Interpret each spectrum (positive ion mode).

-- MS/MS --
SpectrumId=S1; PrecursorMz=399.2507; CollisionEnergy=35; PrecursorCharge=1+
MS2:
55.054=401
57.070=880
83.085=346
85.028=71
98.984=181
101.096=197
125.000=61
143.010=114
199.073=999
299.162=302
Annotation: Tentatively Tri(butoxyethyl)phosphate, CCCCOCCOP(=O)(OCCOCCCC)OCCOCCCC (C18H39O7P, [M+H]+). tR 170 s.
Possible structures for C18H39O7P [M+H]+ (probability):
  Tri(butoxyethyl)phosphate, CCCCOCCOP(=O)(OCCOCCCC)OCCOCCCC (54%)
  other (46%)
Peak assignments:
  55.054 C4H7+
  57.070 C4H9+
  83.085 C6H11+
  85.028 C4H5O2+
  98.984 H4O4P+
  101.096 C6H13O+
  125.000 C2H6O4P+
  143.010 C2H8O5P+
  199.073 C6H16O5P+

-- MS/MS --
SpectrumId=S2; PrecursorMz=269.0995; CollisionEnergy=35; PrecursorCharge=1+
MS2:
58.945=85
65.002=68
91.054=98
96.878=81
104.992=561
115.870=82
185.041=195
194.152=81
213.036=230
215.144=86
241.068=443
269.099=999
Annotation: Best ion formula, uncertain: C17H17OS+. tR 171 s.
Peak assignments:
  65.002 C4HO+
  91.054 C7H7+
  185.041 C12H9S+ (loss of C5H8O)
  213.036 C13H9OS+ (loss of C4H8)
  241.068 C15H13OS+ (loss of C2H4)
  269.099 C17H17OS+ precursor

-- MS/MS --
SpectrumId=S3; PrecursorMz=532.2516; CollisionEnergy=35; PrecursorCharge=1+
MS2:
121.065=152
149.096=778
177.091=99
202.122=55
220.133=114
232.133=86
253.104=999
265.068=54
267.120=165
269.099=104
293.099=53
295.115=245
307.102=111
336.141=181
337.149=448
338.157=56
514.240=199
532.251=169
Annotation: Precursor loses H2O to 514.240. Candidate ion formulas, none certain: C26H39NNaO9+ 0.80. Top candidate: [M+Na]+ of C26H39NO9. Under C26H39NNaO9+: fragment formulas: 514.240 C26H37NNaO8+, 338.157 C15H25NNaO6+, 337.149 C14H25O9+, 336.141 C15H23NNaO6+, 295.115 C13H20NaO6+, 293.099 C13H18NaO6+, 269.099 C11H18NaO6+, 267.120 C12H20NaO5+, 265.068 C11H14NaO6+, 253.104 C11H18NaO5+, 232.133 C14H18NO2+, 220.133 C13H18NO2+, 202.122 C13H16NO+, 177.091 C11H13O2+, 149.096 C10H13O+, 121.065 C8H9O+. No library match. tR 170 s.

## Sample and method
Sample origin: Homo sapiens
Mass spectrometer: Thermo Orbitrap Fusion Lumos Tribrid
Treatment: CD19 CAR T cell therapy
Method: HILIC positive
Material: bone marrow serum
Time: day 28 after CAR T infusion
Clinical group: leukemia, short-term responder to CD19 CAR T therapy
Run details: outcome: Short term responders
Title: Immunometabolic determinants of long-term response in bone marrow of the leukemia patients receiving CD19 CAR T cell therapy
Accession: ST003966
